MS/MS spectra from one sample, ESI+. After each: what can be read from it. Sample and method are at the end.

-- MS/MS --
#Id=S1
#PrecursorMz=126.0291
126.0288 (35) "precursor"
108.0434 (17)
99.0181 (3)
98.0592 (10)
98.0340 (36) "C3H4N3O+ loss of CO"
84.0436 (6)
83.0722 (6)
83.0232 (4)
81.0327 (4)
80.0487 (58)
70.0645 (9)
70.0393 (88)
69.9917 (3)
56.0490 (7)
56.0126 (4) "C2H2NO+ loss of C2H2N2O"
55.0538 (4)
55.0286 (100) "C2H3N2+ loss of C2HNO2"
53.0381 (11)
Result: C4H4N3O2+; most likely C4H3N3O2 as [M+H]+. No structure assigned. This scan alone may not settle the call. Estimated probability 0.92. Observed at 2.2 min.
Ranked candidates for C4H3N3O2 [M+H]+: 0.10 5-iminopyrimidine-2,4-dione, N=C1C=NC(=O)NC1=O; 0.03 NC1=NC(=O)C(=O)N=C1 (in silico); 0.03 O=c1[nH]c2conc2[nH]1 (in silico); 0.03 4,6-dihydroimidazo[4,5-d][1,3]oxazol-5-one, O=c1[nH]c2ncoc2[nH]1; 0.81 other

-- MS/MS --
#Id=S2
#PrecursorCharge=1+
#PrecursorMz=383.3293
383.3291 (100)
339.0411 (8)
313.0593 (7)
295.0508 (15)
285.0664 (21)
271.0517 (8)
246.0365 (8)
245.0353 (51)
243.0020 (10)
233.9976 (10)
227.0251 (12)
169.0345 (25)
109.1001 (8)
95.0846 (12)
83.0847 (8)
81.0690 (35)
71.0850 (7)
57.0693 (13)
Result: Ion formula probably C27H43O+. Observed at 2.2 min.

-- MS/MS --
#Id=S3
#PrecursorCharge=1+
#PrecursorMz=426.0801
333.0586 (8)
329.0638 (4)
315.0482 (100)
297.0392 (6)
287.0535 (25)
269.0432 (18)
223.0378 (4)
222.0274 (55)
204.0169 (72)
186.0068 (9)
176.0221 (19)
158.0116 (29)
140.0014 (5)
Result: Reads as metal adduct ion. Estimated probability 0.50. Observed at 2.3 min.

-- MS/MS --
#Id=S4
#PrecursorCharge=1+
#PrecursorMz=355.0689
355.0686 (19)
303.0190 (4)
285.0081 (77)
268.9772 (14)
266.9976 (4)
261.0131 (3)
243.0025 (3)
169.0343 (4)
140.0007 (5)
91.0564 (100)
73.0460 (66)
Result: Reads as siloxane background ion. Estimated probability 0.95. Observed at 2.3 min.

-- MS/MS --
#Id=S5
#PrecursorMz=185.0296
185.0272 (12) "precursor"
171.0125 (13)
157.1003 (12)
143.0841 (16)
142.0765 (14)
142.0237 (68) "C4H4N3O3+ loss of HNCO"
129.0687 (27)
114.0288 (65) "C3H4N3O2+ loss of C2HNO2"
93.0692 (17)
79.0534 (20)
71.0233 (100) "C2H3N2O+"
70.0645 (12)
69.9916 (27) "C2NO2+"
69.0693 (20)
69.0079 (13) "C2HN2O+"
56.9644 (12)
55.0538 (38)
55.0175 (12) "C3H3O+"
Result: C5H5N4O4+; most likely C5H4N4O4 as [M+H]+. No structure assigned. Estimated probability 0.85. Observed at 2.2 min.
Ranked candidates for C5H4N4O4 [M+H]+: 0.14 1,3,6,8-Tetraazaspiro[4.4]nonane-2,4,7,9-tetrone, O=C1NC(=O)C2(N1)NC(=O)NC2=O; 0.12 5-Hydroxyisourate, O=C1N=C(O)C2(O)NC(O)=NC2=N1; 0.74 other

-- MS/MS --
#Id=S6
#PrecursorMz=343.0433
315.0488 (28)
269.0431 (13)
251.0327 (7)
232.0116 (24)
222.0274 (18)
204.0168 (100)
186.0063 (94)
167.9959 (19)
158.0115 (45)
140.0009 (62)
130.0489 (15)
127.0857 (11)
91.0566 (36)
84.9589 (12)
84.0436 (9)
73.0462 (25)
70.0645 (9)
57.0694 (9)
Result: Losses from the precursor: C2H2O3 to 269.0431. By mass alone: 130.0489 C5H8NO3+, 127.0857 C6H11N2O+, 84.0436 C4H6NO+, 70.0645 C4H8N+, 57.0694 C4H9+. Observed at 2.3 min.

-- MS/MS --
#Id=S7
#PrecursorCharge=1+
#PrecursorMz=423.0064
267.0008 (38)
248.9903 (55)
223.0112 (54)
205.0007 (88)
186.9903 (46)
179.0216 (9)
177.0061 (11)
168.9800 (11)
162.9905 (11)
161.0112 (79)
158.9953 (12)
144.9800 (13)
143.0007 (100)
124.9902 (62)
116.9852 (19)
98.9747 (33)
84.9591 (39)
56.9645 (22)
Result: Reads as metal adduct ion. Estimated probability 0.62. Observed at 2.3 min.

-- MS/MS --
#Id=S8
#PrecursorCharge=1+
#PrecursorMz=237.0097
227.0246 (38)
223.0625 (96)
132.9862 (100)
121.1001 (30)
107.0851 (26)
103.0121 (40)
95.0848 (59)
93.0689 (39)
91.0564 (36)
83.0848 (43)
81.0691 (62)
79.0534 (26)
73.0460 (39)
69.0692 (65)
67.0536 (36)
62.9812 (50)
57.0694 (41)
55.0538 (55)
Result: No annotation. Observed at 2.3 min.

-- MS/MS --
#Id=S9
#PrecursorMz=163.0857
163.0859 (100) "precursor"
149.0441 (14)
135.0433 (32)
133.0276 (28)
107.0847 (13) "C8H11+ loss of CN2O"
105.0440 (19) "C6H5N2+ loss of C3H6O"
95.0484 (45) "C6H7O+ loss of C3H4N2"
84.9590 (75)
83.0485 (13) "C5H7O+ loss of C4H4N2"
83.0120 (26)
80.0488 (76) "C5H6N+ loss of C4H5NO"
79.0536 (23) "C6H7+ loss of C3H4N2O"
77.0379 (16) "C6H5+ loss of C3H6N2O"
71.0485 (14) "C4H7O+ loss of C5H4N2"
69.0329 (16) "C4H5O+ loss of C5H6N2"
57.0331 (15) "C3H5O+"
56.9643 (26)
55.0538 (14) "C4H7+"
Result: [M+H]+ of C9H10N2O; best candidate, uncertain: demethylcotinine, O=C1CCC(c2cccnc2)N1. This scan alone may not settle the call. Estimated probability 0.57. Observed at 2.2 min.
Ranked candidates: 0.57 demethylcotinine, O=C1CCC(c2cccnc2)N1 as [M+H]+; 0.06 4-amino-4-pyridin-3-ylbutanoic acid, NC(CCC(=O)O)c1cccnc1 as [M+H-H2O]+; 0.37 other

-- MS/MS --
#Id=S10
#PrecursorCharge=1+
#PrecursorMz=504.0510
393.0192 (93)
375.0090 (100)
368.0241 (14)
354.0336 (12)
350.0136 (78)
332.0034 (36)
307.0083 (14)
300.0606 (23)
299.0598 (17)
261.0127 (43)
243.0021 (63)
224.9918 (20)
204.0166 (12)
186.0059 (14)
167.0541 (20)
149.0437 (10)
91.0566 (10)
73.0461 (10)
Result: Reads as siloxane background ion. This scan alone may not settle the call. Estimated probability 0.91. Observed at 2.3 min.

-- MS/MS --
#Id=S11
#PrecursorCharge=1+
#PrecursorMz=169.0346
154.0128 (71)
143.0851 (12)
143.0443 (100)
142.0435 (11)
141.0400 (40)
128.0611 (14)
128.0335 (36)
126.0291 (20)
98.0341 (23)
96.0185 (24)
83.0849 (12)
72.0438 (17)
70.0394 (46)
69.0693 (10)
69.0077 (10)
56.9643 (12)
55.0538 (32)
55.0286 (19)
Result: Ion formula probably C5H5N4O3+. Observed at 2.2 min.

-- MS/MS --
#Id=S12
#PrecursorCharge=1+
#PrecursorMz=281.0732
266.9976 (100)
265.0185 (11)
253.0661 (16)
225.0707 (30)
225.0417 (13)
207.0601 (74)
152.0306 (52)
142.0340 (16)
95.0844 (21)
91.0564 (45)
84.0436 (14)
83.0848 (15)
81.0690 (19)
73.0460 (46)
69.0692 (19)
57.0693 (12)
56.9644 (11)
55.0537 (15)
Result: Reads as siloxane background ion. This scan alone may not settle the call. Estimated probability 0.93. Observed at 2.3 min.

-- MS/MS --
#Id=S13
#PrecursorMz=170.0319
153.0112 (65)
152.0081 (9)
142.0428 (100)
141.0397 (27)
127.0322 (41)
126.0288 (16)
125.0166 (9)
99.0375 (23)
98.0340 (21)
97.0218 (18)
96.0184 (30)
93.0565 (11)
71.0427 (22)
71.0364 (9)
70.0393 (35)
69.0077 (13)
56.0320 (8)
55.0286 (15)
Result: By mass alone: 98.0340 C3H4N3O+, 96.0184 C3H2N3O+, 70.0393 C2H4N3+, 69.0077 C2HN2O+, 55.0286 C2H3N2+. Observed at 2.2 min.

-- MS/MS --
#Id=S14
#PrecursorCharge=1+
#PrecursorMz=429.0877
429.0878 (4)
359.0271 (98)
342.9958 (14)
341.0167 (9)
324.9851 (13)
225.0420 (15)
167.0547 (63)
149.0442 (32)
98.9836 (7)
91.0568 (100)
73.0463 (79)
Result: Reads as siloxane background ion. Estimated probability 0.95. Observed at 2.3 min.

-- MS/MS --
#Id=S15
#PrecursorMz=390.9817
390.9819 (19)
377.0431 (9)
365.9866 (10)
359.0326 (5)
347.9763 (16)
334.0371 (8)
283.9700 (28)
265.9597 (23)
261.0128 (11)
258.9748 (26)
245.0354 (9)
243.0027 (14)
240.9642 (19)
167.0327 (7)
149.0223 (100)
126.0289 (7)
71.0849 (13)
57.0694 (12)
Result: By mass alone: 71.0849 C5H11+, 57.0694 C4H9+. Observed at 2.2 min.

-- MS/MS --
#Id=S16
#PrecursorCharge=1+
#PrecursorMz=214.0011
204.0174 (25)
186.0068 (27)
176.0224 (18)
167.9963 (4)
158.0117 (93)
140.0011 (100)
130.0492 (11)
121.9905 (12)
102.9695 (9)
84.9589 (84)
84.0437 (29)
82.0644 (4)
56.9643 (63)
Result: Likely calcium adduct ion: CaC6H8NO5+. Estimated probability 0.79. Observed at 2.3 min.

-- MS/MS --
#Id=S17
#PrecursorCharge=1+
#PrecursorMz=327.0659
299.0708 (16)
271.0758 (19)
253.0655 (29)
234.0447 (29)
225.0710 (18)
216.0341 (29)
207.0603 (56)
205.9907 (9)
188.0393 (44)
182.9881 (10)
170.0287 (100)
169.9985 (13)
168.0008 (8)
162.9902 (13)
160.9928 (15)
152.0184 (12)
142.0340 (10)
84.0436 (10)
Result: Losses from the precursor: CO to 299.0708, C2H2O3 to 253.0655. By mass alone: 84.0436 C4H6NO+. Observed at 2.3 min.

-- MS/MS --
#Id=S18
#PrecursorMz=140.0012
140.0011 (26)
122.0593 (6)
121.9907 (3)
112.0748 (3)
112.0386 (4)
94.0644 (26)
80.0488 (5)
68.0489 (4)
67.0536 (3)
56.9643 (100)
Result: Unassigned. Observed at 2.3 min.

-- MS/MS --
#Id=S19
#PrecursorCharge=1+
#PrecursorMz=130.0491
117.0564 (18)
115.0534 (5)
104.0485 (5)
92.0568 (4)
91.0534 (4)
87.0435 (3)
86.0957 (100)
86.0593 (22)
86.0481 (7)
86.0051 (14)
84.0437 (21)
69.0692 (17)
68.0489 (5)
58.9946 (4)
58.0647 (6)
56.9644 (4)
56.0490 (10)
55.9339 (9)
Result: Ion formula C5H8NO3+; adduct and structure open. This scan alone may not settle the call. Much of the strong signal is not assigned to this ion. Observed at 2.3 min.

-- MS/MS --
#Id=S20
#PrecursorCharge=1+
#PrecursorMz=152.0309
142.0347 (11)
135.0500 (6)
134.0599 (5)
124.0754 (10)
124.0138 (11)
117.0394 (4)
110.0597 (12)
108.0804 (6)
107.0488 (3)
106.0648 (7)
105.0028 (4)
96.0189 (100) "C5H4O2+•"
80.0492 (4)
79.0540 (4)
69.0081 (47)
63.0063 (3)
56.0493 (5) "C3H6N+ loss of C2HNaO3"
Result: Ion formula probably C5H7NNaO3+. Another ion of the same compound would help confirm this. Estimated probability 0.79. Observed at 2.3 min.

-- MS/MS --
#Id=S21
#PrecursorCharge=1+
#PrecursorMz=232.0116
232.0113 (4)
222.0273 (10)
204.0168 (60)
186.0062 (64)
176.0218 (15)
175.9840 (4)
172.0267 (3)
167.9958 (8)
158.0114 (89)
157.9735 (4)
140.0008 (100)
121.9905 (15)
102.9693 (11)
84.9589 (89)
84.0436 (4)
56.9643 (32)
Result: Likely calcium adduct ion: CaC6H10NO6+. Estimated probability 0.95. Observed at 2.3 min.

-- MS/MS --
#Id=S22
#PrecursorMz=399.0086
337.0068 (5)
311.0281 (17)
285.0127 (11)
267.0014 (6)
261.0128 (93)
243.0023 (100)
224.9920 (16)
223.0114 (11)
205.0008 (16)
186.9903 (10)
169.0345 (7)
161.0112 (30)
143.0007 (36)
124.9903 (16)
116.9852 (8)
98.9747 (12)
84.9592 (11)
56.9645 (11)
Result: Formula candidates: C9H13N4O10P2+ (score 0.74, explains 92%). Top candidate: [M+H]+ of C9H12N4O10P2. Assuming C9H13N4O10P2+: fragments: 337.0068 C8H11N4O7P2+, 311.0281 C7H13N4O6P2+, 285.0127 C5H11N4O6P2+, 186.9903 C3H9O5P2+, 169.0345 C5H5N4O3+, 143.0007 C2H9O3P2+, 116.9852 H7O3P2+. Observed at 2.3 min.

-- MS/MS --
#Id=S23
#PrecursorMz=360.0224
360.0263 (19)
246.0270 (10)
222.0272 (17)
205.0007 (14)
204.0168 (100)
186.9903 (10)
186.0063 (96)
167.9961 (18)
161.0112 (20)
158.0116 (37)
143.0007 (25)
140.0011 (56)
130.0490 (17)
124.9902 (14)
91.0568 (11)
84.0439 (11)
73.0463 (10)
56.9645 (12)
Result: Likely calcium adduct ion: CaC11H14NO10+. Estimated probability 0.54. Observed at 2.3 min.

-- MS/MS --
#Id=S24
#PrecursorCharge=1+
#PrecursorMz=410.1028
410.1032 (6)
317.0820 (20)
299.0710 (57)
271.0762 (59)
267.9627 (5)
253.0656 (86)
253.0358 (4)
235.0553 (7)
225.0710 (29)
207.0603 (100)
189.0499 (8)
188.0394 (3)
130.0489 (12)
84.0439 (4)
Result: By mass alone: 130.0489 C5H8NO3+. Formula candidates: C14H24N3O7S2+ (score 0.12, explains 91%). Observed at 2.3 min.

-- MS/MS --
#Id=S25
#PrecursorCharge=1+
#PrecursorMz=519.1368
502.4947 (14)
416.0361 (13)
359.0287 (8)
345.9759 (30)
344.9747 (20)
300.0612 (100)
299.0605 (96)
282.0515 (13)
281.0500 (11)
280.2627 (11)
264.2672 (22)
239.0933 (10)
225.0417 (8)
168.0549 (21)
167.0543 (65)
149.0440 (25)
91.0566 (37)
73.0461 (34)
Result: Unknown. Observed at 2.2 min.

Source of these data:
Organism: Homo sapiens
Acquired on: Orbitrap Fusion Lumos
Study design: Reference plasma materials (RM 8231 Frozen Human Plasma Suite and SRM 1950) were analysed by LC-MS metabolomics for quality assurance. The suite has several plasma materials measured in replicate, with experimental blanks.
Group: suite 3 material A
Extract: cold ethanol protein precipitation
Method: C18 HSS T3, positive mode
Material: plasma (NIST RM 8231 suite)
Study: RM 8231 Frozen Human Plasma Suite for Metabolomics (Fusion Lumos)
